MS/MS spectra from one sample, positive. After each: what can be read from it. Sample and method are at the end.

{"spectrumId": 1, "selectedIonMz": 900.6633, "mzs": [900.6601,657.3622,613.3403,601.5214,474.4337,308.2652,307.2631,263.2357,165.0923,133.0858], "intensities": [71,29,18,16,16,21,100,24,37,16], "ion": ["C46H94NO15+ precursor","","","","C31H56NO2+","","","","",""]}
Result: Best ion formula, uncertain: C46H94NO15+. The call may need more than this one scan. Retention time: 9.0 min.
Chance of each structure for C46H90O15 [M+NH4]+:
CCCCCCCCCCCCCC(=O)OCCOCCOCCOCCOCCOCCOCCOCCOCCOCCOCCOCCOC(=O)CCCCCCC (in silico): 10%
other: 90%

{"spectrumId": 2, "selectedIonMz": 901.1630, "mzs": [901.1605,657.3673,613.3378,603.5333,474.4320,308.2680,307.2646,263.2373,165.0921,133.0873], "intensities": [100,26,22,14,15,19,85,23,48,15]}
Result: No annotation. Retention time: 9.1 min.

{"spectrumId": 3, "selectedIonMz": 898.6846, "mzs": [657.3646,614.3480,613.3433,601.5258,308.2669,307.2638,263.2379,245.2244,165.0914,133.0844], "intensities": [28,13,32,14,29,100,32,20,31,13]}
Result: Not annotated. Retention time: 9.2 min.

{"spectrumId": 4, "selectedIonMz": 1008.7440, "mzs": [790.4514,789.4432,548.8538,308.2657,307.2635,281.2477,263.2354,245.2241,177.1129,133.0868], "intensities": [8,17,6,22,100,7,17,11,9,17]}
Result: No confident match or formula. Retention time: 9.5 min.

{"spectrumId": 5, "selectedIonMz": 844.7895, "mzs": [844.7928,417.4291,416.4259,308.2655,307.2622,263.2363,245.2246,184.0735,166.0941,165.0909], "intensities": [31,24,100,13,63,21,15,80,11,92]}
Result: Not annotated. Retention time: 9.6 min.

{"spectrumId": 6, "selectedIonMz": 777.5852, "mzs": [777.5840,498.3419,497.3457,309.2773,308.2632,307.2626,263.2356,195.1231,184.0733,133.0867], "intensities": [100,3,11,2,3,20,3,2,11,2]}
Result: Unassigned. Retention time: 9.7 min.

{"spectrumId": 7, "selectedIonMz": 579.4977, "mzs": [263.2362,245.2270,193.1603,175.1487,165.1279,161.1331,147.1175,133.1011,111.1184,97.1024], "intensities": [100,80,31,30,33,35,40,38,35,31], "ion": ["","","C13H21O+","C13H19+","C11H17O+","C12H17+","C11H15+","","","C7H13+"]}
Result: Best ion formula, uncertain: C36H67O5+. Retention time: 9.8 min.
Chance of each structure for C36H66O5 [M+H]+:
CCCCCCC(O)CC=CCCCCCCCC(=O)OC(CC=CCCCCCCCC(=O)O)CCCCCC: 16%
CCCCCCC(O)CC=CCCCCCCCC(=O)OC(=O)CCCCCCCC=CCC(O)CCCCCC: 7%
CCCCCCC(CC=CCCCCCCCC(=O)O)OC(CC=CCCCCCCCC(=O)O)CCCCCC: 5%
10-[(Z)-10-hydroxyoctadec-12-enoyl]oxyoctadec-12-enoic acid, CCCCCC=CCC(O)CCCCCCCCC(=O)OC(CC=CCCCCC)CCCCCCCCC(=O)O: 3%
other: 69%

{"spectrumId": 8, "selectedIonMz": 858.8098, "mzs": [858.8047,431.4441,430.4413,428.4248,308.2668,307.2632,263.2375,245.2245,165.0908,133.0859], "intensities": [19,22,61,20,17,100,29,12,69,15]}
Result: Not annotated. Retention time: 9.8 min.

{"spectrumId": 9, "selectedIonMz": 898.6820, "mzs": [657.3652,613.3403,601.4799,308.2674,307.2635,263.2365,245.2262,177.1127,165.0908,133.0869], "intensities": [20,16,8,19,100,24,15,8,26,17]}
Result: No annotation. Retention time: 10.0 min.

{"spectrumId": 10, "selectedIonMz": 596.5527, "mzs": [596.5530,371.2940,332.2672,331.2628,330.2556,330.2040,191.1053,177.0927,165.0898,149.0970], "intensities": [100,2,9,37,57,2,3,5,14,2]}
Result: Formula candidates: C39H70N3O+, score 0.11. Retention time: 10.2 min.

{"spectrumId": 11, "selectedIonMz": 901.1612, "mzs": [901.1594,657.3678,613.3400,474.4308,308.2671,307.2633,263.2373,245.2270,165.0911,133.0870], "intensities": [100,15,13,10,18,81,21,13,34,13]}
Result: No confident match or formula. Retention time: 10.4 min.

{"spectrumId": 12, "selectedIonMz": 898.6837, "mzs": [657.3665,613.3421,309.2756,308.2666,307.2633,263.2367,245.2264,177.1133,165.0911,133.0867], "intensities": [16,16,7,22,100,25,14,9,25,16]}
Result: Unassigned. Retention time: 10.5 min.

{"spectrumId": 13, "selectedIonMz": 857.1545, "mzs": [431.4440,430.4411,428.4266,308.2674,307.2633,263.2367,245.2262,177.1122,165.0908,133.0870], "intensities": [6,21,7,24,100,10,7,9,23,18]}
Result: Unassigned. Retention time: 10.8 min.

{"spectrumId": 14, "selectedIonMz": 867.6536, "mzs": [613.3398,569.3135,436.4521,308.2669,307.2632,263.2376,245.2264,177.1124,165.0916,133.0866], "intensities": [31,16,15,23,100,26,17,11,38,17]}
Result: No annotation. Retention time: 10.8 min.

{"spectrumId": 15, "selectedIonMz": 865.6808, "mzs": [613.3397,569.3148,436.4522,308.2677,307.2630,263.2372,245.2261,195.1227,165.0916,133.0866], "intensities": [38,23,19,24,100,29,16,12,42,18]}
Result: Unassigned. Retention time: 10.8 min.

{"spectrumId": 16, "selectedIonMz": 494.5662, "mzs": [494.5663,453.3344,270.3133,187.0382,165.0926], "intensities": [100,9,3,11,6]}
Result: Best ion formula, uncertain: C34H72N+. Retention time: 10.9 min.

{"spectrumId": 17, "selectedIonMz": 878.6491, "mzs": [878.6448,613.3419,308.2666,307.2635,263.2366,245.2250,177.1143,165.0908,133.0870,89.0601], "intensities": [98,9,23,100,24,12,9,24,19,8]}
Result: Small ions: 89.0601 C4H9O2+. Retention time: 11.1 min.

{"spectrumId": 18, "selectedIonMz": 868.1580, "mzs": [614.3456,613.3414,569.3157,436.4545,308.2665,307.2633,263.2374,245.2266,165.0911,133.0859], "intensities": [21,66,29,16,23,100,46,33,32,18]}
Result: No confident match or formula. Retention time: 11.3 min.

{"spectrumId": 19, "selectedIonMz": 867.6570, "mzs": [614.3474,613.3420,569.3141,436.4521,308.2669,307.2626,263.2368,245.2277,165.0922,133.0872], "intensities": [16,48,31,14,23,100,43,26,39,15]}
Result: Not annotated. Retention time: 11.3 min.

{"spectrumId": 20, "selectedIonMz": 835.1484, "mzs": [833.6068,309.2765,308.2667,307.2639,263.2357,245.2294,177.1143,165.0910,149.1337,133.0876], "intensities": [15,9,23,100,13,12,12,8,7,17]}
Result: Small ions: 149.1337 C11H17+. Retention time: 11.3 min.

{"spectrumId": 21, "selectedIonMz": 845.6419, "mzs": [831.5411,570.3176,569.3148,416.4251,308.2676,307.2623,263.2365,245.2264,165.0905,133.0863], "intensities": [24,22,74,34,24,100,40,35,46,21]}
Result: Not annotated. Retention time: 11.5 min.

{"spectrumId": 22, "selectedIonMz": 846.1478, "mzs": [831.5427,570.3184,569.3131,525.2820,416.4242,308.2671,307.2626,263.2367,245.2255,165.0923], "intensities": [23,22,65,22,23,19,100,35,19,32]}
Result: Unknown. Retention time: 11.6 min.

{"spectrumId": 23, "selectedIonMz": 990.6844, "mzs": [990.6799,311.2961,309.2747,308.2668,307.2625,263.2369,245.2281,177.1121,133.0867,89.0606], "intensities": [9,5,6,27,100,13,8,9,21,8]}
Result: Small ions: 89.0606 C4H9O2+. Retention time: 13.2 min.

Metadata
Mass spectrometer: maXis
Method: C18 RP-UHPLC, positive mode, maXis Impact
Run type: blank
Study: GFOP - Food - Plate8 normalLQ
